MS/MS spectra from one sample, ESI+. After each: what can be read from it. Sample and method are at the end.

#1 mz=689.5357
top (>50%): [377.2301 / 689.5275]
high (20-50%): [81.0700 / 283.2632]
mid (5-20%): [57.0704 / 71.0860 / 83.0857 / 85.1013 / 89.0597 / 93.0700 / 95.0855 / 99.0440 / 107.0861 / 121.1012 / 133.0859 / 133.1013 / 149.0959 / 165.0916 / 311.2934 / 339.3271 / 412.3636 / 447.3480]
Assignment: By mass alone: 107.0861 C8H11+, 95.0855 C7H11+, 93.0700 C7H9+, 89.0597 C4H9O2+, 85.1013 C6H13+, 83.0857 C6H11+, 81.0700 C6H9+, 71.0860 C5H11+, 57.0704 C4H9+. Often a marker: 89.0597 (polyethylene glycol unit); isomers are possible. Retention 432 s.

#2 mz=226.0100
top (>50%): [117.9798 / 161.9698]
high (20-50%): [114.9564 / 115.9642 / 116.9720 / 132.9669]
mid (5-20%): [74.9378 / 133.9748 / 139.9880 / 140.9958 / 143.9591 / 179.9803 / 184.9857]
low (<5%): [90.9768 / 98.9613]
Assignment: Reads as inorganic or metal-containing ion. Retention 431 s.

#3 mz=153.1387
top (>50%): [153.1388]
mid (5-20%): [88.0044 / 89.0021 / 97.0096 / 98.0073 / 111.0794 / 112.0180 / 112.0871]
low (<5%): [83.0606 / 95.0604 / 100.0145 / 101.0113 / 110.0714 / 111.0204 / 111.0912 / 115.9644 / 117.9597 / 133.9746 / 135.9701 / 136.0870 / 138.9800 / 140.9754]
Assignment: Composition C9H17N2+; not identified further. Another ion of the same compound would help confirm this. Retention 438 s.

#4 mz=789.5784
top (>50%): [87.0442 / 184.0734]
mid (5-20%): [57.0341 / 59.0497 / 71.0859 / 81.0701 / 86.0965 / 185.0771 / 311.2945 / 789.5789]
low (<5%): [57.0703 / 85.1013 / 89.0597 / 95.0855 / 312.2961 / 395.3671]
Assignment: By mass alone: 87.0442 C4H7O2+, 86.0965 C5H12N+, 81.0701 C6H9+, 71.0859 C5H11+, 59.0497 C3H7O+, 57.0341 C3H5O+. Retention 433 s.

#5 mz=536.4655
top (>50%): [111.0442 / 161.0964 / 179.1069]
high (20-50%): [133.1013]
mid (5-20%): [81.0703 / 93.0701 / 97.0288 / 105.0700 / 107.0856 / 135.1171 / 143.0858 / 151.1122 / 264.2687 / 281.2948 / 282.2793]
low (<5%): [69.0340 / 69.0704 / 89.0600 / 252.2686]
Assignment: C33H62NO4+; most likely C33H58O4 as [M+NH4]+. No structure assigned. Retention 441 s.
Assigned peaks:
  69.0340: C4H5O+
  69.0704: C5H9+
  81.0703: C6H9+
  93.0701: C7H9+
  97.0288: C5H5O2+
  105.0700: C8H9+
  107.0856: C8H11+
  111.0442: C6H7O2+
  135.1171: C10H15+
  143.0858: C11H11+
  151.1122: C10H15O+
  161.0964: C11H13O+
  179.1069: C11H15O2+
  252.2686: C17H34N+
  264.2687: C18H34N+
  282.2793: C18H36NO+

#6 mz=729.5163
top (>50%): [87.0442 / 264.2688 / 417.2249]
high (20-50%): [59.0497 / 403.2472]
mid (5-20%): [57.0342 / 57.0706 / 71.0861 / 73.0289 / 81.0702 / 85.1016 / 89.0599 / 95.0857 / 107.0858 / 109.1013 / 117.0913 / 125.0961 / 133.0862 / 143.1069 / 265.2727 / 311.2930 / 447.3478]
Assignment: By mass alone: 117.0913 C6H13O2+, 109.1013 C8H13+, 107.0858 C8H11+, 95.0857 C7H11+, 89.0599 C4H9O2+, 87.0442 C4H7O2+, 85.1016 C6H13+, 81.0702 C6H9+, 73.0289 C3H5O2+, 71.0861 C5H11+, 59.0497 C3H7O+, 57.0706 C4H9+, 57.0342 C3H5O+. Often a marker: 89.0599 (polyethylene glycol unit); isomers are possible. Ranked ion formulas (unconfirmed): C39H74N2O8P+ 0.08. Retention 440 s.

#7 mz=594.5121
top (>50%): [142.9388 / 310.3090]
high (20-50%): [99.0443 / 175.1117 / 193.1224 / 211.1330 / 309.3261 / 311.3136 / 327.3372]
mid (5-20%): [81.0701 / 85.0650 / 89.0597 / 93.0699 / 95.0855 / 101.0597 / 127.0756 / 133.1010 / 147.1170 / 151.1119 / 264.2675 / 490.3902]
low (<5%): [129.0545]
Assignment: By mass alone: 147.1170 C11H15+, 127.0756 C7H11O2+, 99.0443 C5H7O2+, 95.0855 C7H11+, 93.0699 C7H9+, 89.0597 C4H9O2+, 85.0650 C5H9O+, 81.0701 C6H9+. Retention 429 s.

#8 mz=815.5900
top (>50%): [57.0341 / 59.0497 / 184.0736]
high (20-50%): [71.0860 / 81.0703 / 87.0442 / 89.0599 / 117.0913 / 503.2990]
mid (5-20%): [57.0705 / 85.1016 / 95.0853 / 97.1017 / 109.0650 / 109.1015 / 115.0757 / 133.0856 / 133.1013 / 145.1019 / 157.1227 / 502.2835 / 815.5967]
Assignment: By mass alone: 157.1227 C9H17O2+, 145.1019 C11H13+, 117.0913 C6H13O2+, 115.0757 C6H11O2+, 109.1015 C8H13+, 109.0650 C7H9O+, 97.1017 C7H13+, 95.0853 C7H11+, 89.0599 C4H9O2+, 87.0442 C4H7O2+, 85.1016 C6H13+, 81.0703 C6H9+, 71.0860 C5H11+, 59.0497 C3H7O+, 57.0705 C4H9+, 57.0341 C3H5O+. Often a marker: 89.0599 (polyethylene glycol unit); isomers are possible. Retention 439 s.

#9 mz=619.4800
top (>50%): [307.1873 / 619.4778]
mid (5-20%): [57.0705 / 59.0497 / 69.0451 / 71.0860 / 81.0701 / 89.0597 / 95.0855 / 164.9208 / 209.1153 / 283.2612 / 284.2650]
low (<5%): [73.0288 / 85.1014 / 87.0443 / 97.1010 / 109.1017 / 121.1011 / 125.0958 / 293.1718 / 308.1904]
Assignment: Tentative composition C33H68N2O6P+. This scan alone may not settle the call. Retention 431 s.

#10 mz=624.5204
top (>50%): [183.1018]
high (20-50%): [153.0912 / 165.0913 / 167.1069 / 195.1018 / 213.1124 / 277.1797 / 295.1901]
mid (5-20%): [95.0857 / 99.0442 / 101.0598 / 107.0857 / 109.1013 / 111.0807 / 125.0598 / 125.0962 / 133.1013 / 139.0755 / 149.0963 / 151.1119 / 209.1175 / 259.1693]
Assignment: Tentative composition C37H70NO6+. Retention 429 s.
Assigned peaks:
  95.0857: C7H11+
  99.0442: C5H7O2+
  101.0598: C5H9O2+
  107.0857: C8H11+
  109.1013: C8H13+
  111.0807: C7H11O+
  125.0598: C7H9O2+
  139.0755: C8H11O2+
  149.0963: C10H13O+
  151.1119: C10H15O+
  153.0912: C9H13O2+
  165.0913: C10H13O2+
  167.1069: C10H15O2+
  183.1018: C10H15O3+
  195.1018: C11H15O3+
  209.1175: C12H17O3+
  213.1124: C11H17O4+
  259.1693: C17H23O2+
  277.1797: C17H25O3+
  295.1901: C17H27O4+

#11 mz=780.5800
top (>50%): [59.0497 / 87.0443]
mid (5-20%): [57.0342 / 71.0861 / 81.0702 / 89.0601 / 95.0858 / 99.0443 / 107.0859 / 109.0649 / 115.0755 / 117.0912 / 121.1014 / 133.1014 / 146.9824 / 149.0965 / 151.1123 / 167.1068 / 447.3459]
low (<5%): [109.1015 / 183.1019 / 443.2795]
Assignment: By mass alone: 151.1123 C10H15O+, 149.0965 C10H13O+, 117.0912 C6H13O2+, 107.0859 C8H11+, 99.0443 C5H7O2+, 95.0858 C7H11+, 89.0601 C4H9O2+, 87.0443 C4H7O2+, 81.0702 C6H9+, 71.0861 C5H11+, 59.0497 C3H7O+, 57.0342 C3H5O+. Retention 440 s.

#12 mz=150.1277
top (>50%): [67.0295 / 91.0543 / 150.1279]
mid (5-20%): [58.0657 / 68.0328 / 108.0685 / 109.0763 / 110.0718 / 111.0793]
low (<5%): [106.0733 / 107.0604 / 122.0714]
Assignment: Composition C10H16N+; not identified further. Retention 435 s.

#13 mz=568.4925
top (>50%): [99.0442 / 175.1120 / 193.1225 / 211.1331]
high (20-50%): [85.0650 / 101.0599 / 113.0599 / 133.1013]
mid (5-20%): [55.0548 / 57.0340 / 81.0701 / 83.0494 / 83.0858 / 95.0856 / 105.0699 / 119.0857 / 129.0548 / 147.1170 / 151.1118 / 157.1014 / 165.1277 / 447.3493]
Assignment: Tentative composition C34H66NO5+. This scan alone may not settle the call. Retention 434 s.
Assigned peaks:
  55.0548: C4H7+
  57.0340: C3H5O+
  81.0701: C6H9+
  83.0494: C5H7O+
  83.0858: C6H11+
  85.0650: C5H9O+
  95.0856: C7H11+
  99.0442: C5H7O2+
  101.0599: C5H9O2+
  105.0699: C8H9+
  113.0599: C6H9O2+
  119.0857: C9H11+
  129.0548: C6H9O3+
  147.1170: C11H15+
  151.1118: C10H15O+
  157.1014: C12H13+
  165.1277: C11H17O+
  175.1120: C12H15O+
  193.1225: C12H17O2+
  211.1331: C12H19O3+

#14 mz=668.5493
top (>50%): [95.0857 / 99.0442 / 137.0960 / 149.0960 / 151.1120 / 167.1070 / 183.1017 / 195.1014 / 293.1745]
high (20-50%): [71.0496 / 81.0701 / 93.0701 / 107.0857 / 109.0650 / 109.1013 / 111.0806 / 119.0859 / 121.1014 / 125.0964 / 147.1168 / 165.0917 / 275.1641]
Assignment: By mass alone: 151.1120 C10H15O+, 147.1168 C11H15+, 119.0859 C9H11+, 111.0806 C7H11O+, 109.1013 C8H13+, 109.0650 C7H9O+, 107.0857 C8H11+, 95.0857 C7H11+, 93.0701 C7H9+, 81.0701 C6H9+, 71.0496 C4H7O+. Ranked ion formulas (unconfirmed): C39H74NO7+ 0.21. Retention 430 s.

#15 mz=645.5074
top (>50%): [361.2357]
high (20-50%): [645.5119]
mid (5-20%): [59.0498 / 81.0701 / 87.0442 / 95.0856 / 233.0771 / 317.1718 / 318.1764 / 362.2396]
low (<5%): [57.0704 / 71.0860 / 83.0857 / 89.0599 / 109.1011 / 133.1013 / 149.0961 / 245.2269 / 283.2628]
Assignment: By mass alone: 95.0856 C7H11+, 87.0442 C4H7O2+, 81.0701 C6H9+, 59.0498 C3H7O+. Ranked ion formulas (unconfirmed): C35H69N2O8+ 0.08. Retention 438 s.

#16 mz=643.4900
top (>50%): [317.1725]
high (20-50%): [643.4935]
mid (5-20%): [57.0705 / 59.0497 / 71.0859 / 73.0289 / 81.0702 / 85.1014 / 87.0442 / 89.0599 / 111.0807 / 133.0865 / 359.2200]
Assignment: By mass alone: 111.0807 C7H11O+, 89.0599 C4H9O2+, 87.0442 C4H7O2+, 85.1014 C6H13+, 81.0702 C6H9+, 73.0289 C3H5O2+, 71.0859 C5H11+, 59.0497 C3H7O+, 57.0705 C4H9+. Often a marker: 89.0599 (polyethylene glycol unit); isomers are possible. Ranked ion formulas (unconfirmed): C35H67N2O8+ 0.37. Retention 440 s.

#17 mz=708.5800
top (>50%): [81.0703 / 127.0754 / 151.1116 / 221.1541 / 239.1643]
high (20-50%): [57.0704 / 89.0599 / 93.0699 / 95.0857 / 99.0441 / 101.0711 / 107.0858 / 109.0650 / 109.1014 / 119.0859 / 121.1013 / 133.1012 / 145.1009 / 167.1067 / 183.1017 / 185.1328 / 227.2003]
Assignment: By mass alone: 145.1009 C11H13+, 119.0859 C9H11+, 109.1014 C8H13+, 109.0650 C7H9O+, 107.0858 C8H11+, 101.0711 C4H9N2O+, 95.0857 C7H11+, 93.0699 C7H9+, 89.0599 C4H9O2+, 81.0703 C6H9+, 57.0704 C4H9+. Often a marker: 89.0599 (polyethylene glycol unit); isomers are possible. Retention 428 s.

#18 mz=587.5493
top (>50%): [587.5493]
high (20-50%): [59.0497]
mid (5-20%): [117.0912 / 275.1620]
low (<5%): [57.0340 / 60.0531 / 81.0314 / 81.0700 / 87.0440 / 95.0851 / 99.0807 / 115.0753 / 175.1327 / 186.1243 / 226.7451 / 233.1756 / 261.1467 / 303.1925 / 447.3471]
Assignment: [M+Na]+ of C36H72N2O2; a weak lead is N-[2-(hexadecanoylamino)ethyl]octadecanamide, CCCCCCCCCCCCCCCCCC(=O)NCCNC(=O)CCCCCCCCCCCCCCC or something close to it. Another ion of the same compound would help confirm this. Retention 436 s.
Assigned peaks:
  57.0340: C3H5O+
  59.0497: C3H7O+
  81.0314: C3H6NaO+
  87.0440: C4H7O2+
  115.0753: C6H11O2+
  117.0912: C6H13O2+
  587.5493: C36H72N2NaO2+ precursor

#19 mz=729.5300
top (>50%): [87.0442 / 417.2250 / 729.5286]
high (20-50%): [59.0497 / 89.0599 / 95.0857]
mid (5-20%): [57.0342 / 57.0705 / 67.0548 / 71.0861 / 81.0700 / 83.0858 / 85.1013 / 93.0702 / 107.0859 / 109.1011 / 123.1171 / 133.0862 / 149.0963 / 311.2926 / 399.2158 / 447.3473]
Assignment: By mass alone: 149.0963 C10H13O+, 123.1171 C9H15+, 109.1011 C8H13+, 107.0859 C8H11+, 95.0857 C7H11+, 93.0702 C7H9+, 89.0599 C4H9O2+, 87.0442 C4H7O2+, 85.1013 C6H13+, 83.0858 C6H11+, 81.0700 C6H9+, 71.0861 C5H11+, 67.0548 C5H7+, 59.0497 C3H7O+, 57.0705 C4H9+, 57.0342 C3H5O+. Often a marker: 89.0599 (polyethylene glycol unit); isomers are possible. Retention 429 s.

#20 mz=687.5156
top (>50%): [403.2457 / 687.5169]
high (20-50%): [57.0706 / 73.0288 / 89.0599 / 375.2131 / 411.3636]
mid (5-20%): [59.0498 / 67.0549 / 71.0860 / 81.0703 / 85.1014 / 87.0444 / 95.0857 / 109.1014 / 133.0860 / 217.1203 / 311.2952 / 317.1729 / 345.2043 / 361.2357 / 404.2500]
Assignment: By mass alone: 109.1014 C8H13+, 95.0857 C7H11+, 89.0599 C4H9O2+, 87.0444 C4H7O2+, 85.1014 C6H13+, 81.0703 C6H9+, 73.0288 C3H5O2+, 71.0860 C5H11+, 67.0549 C5H7+, 59.0498 C3H7O+, 57.0706 C4H9+. Often a marker: 89.0599 (polyethylene glycol unit); isomers are possible. Retention 440 s.

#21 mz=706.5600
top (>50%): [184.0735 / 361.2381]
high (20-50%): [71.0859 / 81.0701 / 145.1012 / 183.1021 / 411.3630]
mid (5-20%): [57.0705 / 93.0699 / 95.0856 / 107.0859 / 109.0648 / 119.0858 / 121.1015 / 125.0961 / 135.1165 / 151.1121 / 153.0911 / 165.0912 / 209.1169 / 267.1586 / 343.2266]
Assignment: By mass alone: 151.1121 C10H15O+, 145.1012 C11H13+, 135.1165 C10H15+, 119.0858 C9H11+, 107.0859 C8H11+, 95.0856 C7H11+, 93.0699 C7H9+, 81.0701 C6H9+, 71.0859 C5H11+, 57.0705 C4H9+. Retention 432 s.

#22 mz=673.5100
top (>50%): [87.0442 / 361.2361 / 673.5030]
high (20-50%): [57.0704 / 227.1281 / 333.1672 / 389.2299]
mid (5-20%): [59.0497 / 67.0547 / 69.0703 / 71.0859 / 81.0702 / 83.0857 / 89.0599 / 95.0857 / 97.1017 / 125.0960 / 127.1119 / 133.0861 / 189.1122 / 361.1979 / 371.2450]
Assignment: By mass alone: 127.1119 C8H15O+, 97.1017 C7H13+, 95.0857 C7H11+, 89.0599 C4H9O2+, 87.0442 C4H7O2+, 83.0857 C6H11+, 81.0702 C6H9+, 71.0859 C5H11+, 69.0703 C5H9+, 67.0547 C5H7+, 59.0497 C3H7O+, 57.0704 C4H9+. Retention 432 s.

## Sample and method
Sample origin: Homo sapiens
Acquired on: Q Exactive
Preparation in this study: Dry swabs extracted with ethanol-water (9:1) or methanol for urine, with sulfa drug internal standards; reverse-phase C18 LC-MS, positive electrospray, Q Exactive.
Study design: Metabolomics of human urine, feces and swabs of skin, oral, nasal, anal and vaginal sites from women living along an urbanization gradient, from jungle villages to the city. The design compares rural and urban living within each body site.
Extract: ethanol-water (9:1)
Method: C18 positive ESI, Q Exactive
Material: oral cavity
Clinical group: healthy
Study: Amerindians UrbanizationGradient
Keywords: feces, urine, skin, urban
Accession: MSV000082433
